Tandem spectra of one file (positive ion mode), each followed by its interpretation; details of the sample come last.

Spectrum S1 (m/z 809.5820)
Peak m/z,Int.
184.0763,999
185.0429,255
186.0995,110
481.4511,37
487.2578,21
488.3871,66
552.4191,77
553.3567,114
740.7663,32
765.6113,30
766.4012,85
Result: Likely formula C45H78NO8P ([M+NH4]+, ion C45H82N2O8P+). Estimated probability 0.74. Eluted at 744 s.
Peak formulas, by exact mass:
- 184.0763: C12H10NO+
- 185.0429: C8H9O5+
- 488.3871: C27H55NO4P+
- 552.4191: C32H59NO4P+
- 553.3567: C26H54N2O8P+

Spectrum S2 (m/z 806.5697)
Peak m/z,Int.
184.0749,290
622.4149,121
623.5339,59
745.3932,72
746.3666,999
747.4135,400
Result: Best ion formula, uncertain: C46H81NO8P+. Much of the strong signal is not assigned to this ion. Eluted at 804 s.

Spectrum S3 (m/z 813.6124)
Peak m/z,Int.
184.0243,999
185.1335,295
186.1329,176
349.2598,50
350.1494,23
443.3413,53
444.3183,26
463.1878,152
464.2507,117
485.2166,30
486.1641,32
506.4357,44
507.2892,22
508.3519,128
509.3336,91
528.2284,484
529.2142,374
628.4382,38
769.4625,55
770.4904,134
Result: Best ion formula, uncertain: C45H86N2O8P+. Eluted at 890 s.
Peak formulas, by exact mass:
- 184.0243: C7H6NO5+
- 185.1335: C14H17+
- 506.4357: C28H61NO4P+
- 509.3336: C24H50N2O7P+

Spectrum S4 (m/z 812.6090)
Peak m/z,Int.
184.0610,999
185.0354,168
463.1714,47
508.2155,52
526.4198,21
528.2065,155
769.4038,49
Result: Best ion formula, uncertain: C46H87NO8P+. This scan alone may not settle the call. Estimated probability 0.68. Eluted at 900 s.
Peak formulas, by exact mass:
- 184.0610: C8H10NO4+
- 185.0354: C8H10O3P+

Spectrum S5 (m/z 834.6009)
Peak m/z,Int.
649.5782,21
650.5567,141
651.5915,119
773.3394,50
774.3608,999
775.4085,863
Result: Best ion formula, uncertain: C48H85NO8P+. Much of the strong signal is not assigned to this ion. Eluted at 901 s.

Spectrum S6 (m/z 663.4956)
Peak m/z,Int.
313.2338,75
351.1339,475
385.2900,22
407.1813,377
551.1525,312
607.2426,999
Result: Best ion formula, uncertain: C41H68NaO5+. Another ion of the same compound would help confirm this. Much of the strong signal is not assigned to this ion. Eluted at 944 s.

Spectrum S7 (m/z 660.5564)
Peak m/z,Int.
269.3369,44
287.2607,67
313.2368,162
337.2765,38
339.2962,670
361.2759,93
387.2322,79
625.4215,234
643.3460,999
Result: Best ion formula, uncertain: C41H74NO5+. Much of the strong signal is not assigned to this ion. Eluted at 970 s.

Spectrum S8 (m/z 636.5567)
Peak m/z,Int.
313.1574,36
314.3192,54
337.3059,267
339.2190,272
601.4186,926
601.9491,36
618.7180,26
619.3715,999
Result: Best ion formula, uncertain: C39H74NO5+. This scan alone may not settle the call. Much of the strong signal is not assigned to this ion. Eluted at 982 s.

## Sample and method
Organism or sample type: Mus musculus
Acquired on: LTQ-FT Thermo Scientific
Study design: Lipid droplets were isolated from hepatocytes of mice that were fed normal chow, fasted, or fed a high-fat diet. Lipidomic profiles of triacylglycerols and phospholipids were compared to see how nutritional stress changes the lipid droplet lipidome.
Genotype: wild type
Method: TG positive mode LC-MS, LTQ ion trap
Treatment: fed high-fat diet
Material: hepatocyte lipid droplets
Study: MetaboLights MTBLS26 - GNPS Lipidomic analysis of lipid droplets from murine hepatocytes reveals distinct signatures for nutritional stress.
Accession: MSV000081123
